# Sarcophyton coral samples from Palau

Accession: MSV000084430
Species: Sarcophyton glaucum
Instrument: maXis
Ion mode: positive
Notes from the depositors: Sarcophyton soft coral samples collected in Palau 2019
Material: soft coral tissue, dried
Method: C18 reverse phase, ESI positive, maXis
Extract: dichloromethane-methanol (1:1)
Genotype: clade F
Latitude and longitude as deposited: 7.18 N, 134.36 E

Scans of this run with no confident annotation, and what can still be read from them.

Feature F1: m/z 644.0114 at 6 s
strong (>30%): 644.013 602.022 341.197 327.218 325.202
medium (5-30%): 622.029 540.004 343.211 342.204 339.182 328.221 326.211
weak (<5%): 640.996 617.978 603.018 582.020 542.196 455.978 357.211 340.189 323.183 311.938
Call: Reads as inorganic or metal-containing ion. This scan alone may not settle the call.

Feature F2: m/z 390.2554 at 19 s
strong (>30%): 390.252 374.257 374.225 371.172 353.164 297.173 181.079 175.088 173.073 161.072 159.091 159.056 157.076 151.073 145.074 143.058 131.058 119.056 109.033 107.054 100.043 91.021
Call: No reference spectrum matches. No formula scored well. Small ions: 157.076 C10H9N2+.

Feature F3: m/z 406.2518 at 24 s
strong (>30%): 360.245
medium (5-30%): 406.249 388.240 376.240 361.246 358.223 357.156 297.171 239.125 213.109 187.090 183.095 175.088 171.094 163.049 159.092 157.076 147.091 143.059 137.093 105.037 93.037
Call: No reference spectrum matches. No formula scored well. Precursor loses H2O to 388.240, CH2O to 376.240, CH2O2 to 360.245. Small ions: 157.076 C10H9N2+, 147.091 C9H11N2+.

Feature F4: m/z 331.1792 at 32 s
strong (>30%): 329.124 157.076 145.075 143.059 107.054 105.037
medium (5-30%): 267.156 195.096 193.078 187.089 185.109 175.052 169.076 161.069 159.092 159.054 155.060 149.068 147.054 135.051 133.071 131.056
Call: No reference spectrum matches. No formula scored well. Small ions: 157.076 C10H9N2+.

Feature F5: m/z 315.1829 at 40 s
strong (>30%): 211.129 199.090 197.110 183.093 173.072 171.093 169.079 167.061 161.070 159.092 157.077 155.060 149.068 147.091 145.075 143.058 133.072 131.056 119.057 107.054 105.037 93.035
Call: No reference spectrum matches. No formula scored well.

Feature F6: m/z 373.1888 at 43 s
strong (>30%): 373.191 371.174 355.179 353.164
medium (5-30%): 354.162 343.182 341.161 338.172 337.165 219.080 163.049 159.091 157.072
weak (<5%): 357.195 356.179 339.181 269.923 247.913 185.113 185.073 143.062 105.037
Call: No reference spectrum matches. Candidate ion formulas, none certain: C17H30N2O5P+ (score 0.08, explains 48%). Precursor loses CH4O to 341.161.

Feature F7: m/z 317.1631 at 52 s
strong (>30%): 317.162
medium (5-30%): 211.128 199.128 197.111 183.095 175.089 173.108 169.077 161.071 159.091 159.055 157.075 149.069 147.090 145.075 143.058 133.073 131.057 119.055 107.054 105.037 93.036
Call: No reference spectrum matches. No formula scored well. Small ions: 169.077 C11H9N2+.

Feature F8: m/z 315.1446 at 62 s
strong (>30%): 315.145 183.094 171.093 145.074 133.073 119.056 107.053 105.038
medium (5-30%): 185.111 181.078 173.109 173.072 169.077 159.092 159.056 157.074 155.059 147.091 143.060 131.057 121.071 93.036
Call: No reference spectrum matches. No formula scored well. Small ions: 147.091 C9H11N2+.

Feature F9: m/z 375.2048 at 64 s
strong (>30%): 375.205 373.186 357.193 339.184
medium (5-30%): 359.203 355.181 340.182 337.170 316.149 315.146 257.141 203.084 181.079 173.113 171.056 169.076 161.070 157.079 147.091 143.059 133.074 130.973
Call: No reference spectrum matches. No formula scored well. Precursor loses H2O to 357.193, 2 H2O to 339.184. Small ions: 147.091 C9H11N2+.

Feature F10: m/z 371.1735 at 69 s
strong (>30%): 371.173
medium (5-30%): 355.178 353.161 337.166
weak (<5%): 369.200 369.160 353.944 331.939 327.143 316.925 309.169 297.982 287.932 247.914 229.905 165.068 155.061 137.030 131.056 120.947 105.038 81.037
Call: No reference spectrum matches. Candidate ion formulas, none certain: C19H23N4O4+ (score 0.29, explains 45%). Precursor loses H2O to 353.161. Small ions: 155.061 C10H7N2+.

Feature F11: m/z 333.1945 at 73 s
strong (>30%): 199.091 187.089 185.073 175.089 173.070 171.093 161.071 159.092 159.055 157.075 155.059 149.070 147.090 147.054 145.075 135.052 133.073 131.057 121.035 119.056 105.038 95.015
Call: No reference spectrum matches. No formula scored well. Small ions: 157.075 C10H9N2+.

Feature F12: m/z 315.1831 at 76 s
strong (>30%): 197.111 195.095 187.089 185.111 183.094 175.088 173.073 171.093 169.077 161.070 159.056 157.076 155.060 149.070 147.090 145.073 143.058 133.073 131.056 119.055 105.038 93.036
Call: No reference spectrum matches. No formula scored well. Small ions: 157.076 C10H9N2+.

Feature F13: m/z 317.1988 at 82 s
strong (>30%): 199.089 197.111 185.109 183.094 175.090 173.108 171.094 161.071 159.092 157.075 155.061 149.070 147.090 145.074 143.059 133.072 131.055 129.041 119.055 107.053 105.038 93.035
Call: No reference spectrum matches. No formula scored well.

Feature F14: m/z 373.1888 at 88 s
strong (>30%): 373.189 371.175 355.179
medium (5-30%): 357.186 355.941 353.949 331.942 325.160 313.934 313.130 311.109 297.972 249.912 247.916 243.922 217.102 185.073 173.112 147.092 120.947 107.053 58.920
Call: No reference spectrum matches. Candidate ion formulas, none certain: C18H30ClN2O4+ (score 0.14, explains 30%). Small ions: 147.092 C9H11N2+.

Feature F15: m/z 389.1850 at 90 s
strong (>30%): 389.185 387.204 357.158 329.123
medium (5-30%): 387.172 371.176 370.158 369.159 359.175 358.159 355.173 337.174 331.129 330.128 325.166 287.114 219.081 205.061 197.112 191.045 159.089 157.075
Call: Best ion formula, uncertain: C19H26ClN6O+. This scan alone may not settle the call.
